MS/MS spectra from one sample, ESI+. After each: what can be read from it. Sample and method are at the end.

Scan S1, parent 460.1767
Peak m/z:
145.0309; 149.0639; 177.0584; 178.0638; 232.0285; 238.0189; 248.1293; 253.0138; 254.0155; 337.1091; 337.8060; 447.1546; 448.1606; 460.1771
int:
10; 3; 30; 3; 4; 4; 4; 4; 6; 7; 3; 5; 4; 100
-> Ion formula probably C27H26NO6+. RT = 208 s

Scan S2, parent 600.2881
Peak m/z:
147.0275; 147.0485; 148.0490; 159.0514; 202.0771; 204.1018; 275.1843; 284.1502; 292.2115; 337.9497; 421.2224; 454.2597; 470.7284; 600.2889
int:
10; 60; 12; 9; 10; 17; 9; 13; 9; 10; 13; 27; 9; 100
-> Ion formula probably C31H42N3O9+. A better scan would help confirm this. RT = 144 s

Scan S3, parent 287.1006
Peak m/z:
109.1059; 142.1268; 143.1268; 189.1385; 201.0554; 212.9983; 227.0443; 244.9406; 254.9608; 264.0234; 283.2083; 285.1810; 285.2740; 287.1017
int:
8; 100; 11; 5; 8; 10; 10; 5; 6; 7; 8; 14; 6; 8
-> Composition C13H16N2NaO4+; not identified further. This ion alone may not settle the call. Much of the strong signal is not assigned to this ion. RT = 100 s

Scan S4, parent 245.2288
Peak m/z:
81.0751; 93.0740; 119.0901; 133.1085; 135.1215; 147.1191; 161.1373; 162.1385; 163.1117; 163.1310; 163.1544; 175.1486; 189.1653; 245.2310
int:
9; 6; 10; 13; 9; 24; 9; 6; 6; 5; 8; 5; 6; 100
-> Neutral losses: C4H8 to 189.1653. No confident formula. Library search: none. RT = 428 s

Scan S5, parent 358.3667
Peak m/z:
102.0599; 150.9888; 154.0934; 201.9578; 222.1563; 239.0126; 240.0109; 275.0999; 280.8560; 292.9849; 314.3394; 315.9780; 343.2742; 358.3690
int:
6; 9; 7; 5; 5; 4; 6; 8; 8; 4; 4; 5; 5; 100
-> Ion formula probably C22H48NO2+. A better scan would help confirm this. RT = 385 s

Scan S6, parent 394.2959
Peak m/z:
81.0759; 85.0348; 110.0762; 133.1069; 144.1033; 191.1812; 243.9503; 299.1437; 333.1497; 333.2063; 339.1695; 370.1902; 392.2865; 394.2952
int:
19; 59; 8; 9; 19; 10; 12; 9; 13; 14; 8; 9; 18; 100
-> Ion formula probably C23H40NO4+. A better scan would help confirm this. RT = 314 s

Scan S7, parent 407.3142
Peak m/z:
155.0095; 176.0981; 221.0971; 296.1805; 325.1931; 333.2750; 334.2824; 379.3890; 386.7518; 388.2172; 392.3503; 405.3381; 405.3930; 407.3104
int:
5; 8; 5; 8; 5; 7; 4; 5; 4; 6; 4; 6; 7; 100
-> Ion formula probably C23H44NaO4+. This ion alone may not settle the call. RT = 505 s

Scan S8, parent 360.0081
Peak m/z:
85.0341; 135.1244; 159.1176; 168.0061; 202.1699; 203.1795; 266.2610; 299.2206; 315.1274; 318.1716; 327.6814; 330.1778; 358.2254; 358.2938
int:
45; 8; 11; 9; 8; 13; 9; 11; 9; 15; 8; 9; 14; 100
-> Ion formula probably C13H11N3NaO4S2+. A better scan would help confirm this. Much of the strong signal is not assigned to this ion. RT = 318 s

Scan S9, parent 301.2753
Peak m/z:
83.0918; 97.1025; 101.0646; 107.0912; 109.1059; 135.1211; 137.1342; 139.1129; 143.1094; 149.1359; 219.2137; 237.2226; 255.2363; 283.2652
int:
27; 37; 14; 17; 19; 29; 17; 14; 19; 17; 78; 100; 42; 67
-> Ion formula probably C18H37O3+. Much of the strong signal is not assigned to this ion. RT = 411 s

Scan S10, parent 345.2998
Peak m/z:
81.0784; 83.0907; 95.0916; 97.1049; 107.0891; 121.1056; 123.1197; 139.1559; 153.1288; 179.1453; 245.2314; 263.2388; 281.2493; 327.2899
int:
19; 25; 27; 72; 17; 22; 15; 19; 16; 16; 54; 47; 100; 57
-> Composition C20H41O4+; not identified further. Much of the strong signal is not assigned to this ion. RT = 346 s

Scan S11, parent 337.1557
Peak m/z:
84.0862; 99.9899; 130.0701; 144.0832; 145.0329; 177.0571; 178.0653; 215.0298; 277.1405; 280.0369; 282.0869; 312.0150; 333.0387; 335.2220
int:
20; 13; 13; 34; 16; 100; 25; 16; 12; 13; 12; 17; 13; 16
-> [M+H]+ of C20H20N2O3; best candidate, uncertain: COc1cc(C=CC(=O)NCCc2c[nH]c3ccccc23)ccc1O. RT = 244 s

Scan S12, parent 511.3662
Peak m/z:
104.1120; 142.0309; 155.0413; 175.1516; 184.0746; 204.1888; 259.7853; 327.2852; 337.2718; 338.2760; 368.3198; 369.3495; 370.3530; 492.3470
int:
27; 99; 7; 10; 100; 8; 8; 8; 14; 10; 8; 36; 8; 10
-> No confident formula. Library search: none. RT = 393 s

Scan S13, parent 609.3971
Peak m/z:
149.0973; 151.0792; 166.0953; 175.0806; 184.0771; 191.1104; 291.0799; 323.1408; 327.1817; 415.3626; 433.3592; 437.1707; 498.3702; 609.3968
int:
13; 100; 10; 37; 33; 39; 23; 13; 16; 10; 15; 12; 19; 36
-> No confident formula. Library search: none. RT = 392 s

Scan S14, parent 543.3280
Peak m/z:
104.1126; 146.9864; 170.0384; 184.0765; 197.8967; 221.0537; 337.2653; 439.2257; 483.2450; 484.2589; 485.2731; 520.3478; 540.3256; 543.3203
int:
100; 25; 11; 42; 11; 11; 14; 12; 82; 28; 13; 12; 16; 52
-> Ion formula probably C26H50NNaO7P+. What was isolated is the M+1 isotope of that ion. RT = 348 s

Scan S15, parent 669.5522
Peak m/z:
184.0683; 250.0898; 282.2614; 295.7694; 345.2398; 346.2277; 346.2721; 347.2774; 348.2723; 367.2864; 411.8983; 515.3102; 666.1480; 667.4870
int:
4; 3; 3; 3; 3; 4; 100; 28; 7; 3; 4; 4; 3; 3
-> Ion formula probably C40H74N2NaO4+. A better scan would help confirm this. RT = 382 s

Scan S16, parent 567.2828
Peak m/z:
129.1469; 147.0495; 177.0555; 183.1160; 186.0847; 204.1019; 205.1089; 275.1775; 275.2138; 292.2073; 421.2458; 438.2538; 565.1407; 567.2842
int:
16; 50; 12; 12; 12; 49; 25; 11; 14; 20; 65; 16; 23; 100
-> Ion formula probably C30H39N4O7+. RT = 176 s.
Annotated peaks: 567.2842: precursor | 438.2538: C29H32N3O+ loss of CH7NO6 | 292.2073: C21H26N+ | 275.2138: C17H27N2O+ | 205.1089: C10H13N4O+ | 204.1019: C12H14NO2+ | 183.1160: C14H15+ | 177.0555: C10H9O3+

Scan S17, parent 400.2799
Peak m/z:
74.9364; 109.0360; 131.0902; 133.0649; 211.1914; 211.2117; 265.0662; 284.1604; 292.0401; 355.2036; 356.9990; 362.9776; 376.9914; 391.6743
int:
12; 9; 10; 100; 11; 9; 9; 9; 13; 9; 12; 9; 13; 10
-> Ion formula probably C20H38N3O5+. A better scan would help confirm this. RT = 327 s.
Annotated peaks: 284.1604: C13H22N3O4+ loss of C7H16O | 133.0649: C9H9O+
Ranked candidates for C20H37N3O5 [M+H]+: CCCCCCCCCCCCCC(=O)NCC(=O)NC(CC(N)=O)C(=O)O: 0.21 | something else: 0.79

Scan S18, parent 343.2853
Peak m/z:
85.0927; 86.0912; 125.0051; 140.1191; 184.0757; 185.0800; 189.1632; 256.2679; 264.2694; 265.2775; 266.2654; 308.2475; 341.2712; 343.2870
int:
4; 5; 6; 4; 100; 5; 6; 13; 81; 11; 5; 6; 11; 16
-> Ranked ion formulas (unconfirmed): C21H35N4+ 0.35. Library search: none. RT = 473 s

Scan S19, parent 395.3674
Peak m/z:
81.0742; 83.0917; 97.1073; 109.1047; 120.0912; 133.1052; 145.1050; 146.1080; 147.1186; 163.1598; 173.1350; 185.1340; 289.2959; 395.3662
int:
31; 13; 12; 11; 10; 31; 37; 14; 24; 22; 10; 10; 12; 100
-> Ion formula probably C29H47+. A better scan would help confirm this. Much of the strong signal is not assigned to this ion. RT = 496 s

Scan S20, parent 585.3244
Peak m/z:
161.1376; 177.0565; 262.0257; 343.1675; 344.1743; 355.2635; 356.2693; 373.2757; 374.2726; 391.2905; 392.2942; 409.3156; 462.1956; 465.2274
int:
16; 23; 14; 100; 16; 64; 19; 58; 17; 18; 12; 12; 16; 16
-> Ion formula probably C30H49O11+. A better scan would help confirm this. Much of the strong signal is not assigned to this ion. RT = 238 s

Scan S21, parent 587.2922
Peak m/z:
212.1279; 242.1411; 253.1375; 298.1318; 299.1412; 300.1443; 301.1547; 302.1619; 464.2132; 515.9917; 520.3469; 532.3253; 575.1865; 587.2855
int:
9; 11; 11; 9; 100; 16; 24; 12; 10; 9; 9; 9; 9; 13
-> Ion formula probably C33H39N4O6+. A better scan would help confirm this. RT = 350 s.
Annotated peaks: 302.1619: C14H24NO6+ | 301.1547: C17H21N2O3+ | 253.1375: C9H21N2O6+ | 212.1279: C11H18NO3+

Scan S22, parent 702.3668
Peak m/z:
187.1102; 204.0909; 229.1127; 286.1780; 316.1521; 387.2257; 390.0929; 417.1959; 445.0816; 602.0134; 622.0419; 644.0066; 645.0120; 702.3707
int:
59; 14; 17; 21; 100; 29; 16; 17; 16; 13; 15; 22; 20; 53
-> No confident formula. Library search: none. RT = 131 s

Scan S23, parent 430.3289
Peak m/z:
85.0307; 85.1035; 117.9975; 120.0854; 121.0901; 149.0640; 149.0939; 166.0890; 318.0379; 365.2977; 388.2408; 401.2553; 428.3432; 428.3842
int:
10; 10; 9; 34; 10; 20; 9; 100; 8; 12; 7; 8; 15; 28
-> Composition C27H44NO3+; not identified further. A better scan would help confirm this. Much of the strong signal is not assigned to this ion. RT = 451 s

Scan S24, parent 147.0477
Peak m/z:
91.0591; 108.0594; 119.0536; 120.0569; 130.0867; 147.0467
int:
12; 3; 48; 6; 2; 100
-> Neutral losses: CO to 119.0536. Ranked ion formulas (unconfirmed): C6H11O2S+ 0.21. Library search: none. RT = 167 s

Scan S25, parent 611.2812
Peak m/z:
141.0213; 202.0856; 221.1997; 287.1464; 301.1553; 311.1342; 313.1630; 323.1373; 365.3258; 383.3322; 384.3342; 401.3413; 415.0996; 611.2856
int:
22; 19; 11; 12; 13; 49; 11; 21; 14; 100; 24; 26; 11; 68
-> C33H40N4NaO6+; most likely C33H40N4O6 as [M+Na]+. No structure assigned. A better scan would help confirm this. RT = 277 s.
Annotated peaks: 611.2856: precursor | 415.0996: C20H16N4NaO5+ loss of C13H24O | 202.0856: C12H12NO2+
Ranked candidates for C33H40N4O6 [M+Na]+: C=CC1=C(C)C(Cc2[nH]c(Cc3[nH]c(CC4NC(=O)C(C)=C4C=C)c(C)c3CCC(=O)O)c(CCC(=O)O)c2C)NC1=O: 0.35 | C=CC1=C(C)C(Cc2[nH]c(Cc3[nH]c(CC4NC(=O)C(C=C)=C4C)c(C)c3CCC(=O)O)c(CCC(=O)O)c2C)NC1=O (in silico): 0.05 | something else: 0.60

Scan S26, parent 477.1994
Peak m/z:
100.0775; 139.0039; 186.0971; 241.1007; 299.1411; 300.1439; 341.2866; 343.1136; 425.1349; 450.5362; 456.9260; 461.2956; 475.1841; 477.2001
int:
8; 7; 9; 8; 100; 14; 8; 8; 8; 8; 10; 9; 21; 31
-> Ion formula probably C25H30N2NaO6+. This ion alone may not settle the call. RT = 213 s.
Annotated peaks: 477.2001: precursor | 343.1136: C17H20NaO6+ loss of C8H10N2

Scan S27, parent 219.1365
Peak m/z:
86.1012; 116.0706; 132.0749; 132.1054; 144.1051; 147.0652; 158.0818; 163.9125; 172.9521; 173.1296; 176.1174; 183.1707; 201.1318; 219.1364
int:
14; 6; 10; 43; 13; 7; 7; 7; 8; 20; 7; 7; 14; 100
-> Neutral losses: C2H5NO2 to 144.1051. No confident formula. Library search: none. RT = 35 s

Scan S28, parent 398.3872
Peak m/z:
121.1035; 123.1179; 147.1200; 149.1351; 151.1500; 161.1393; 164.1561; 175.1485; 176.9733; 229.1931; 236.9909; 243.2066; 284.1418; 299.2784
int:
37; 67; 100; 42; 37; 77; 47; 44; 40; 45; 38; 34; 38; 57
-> No confident formula. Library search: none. RT = 491 s

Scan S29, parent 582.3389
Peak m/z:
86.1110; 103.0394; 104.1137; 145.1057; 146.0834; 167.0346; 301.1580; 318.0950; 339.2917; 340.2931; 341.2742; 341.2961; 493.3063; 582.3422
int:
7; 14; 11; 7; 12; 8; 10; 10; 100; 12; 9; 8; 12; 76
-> Ion formula probably C27H53NO10P+. A better scan would help confirm this. RT = 356 s.
Annotated peaks: 582.3422: precursor | 167.0346: C8H7O4+ | 103.0394: C4H7O3+

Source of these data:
Organism: Homo sapiens
MS platform: impact
Run details: material: feces; extract: ethanol-water (9:1); clinical group: healthy; method: C18 reverse phase, ESI positive, Maxis Impact HD; time: day 0
Data set: Malawi Legume Study
MassIVE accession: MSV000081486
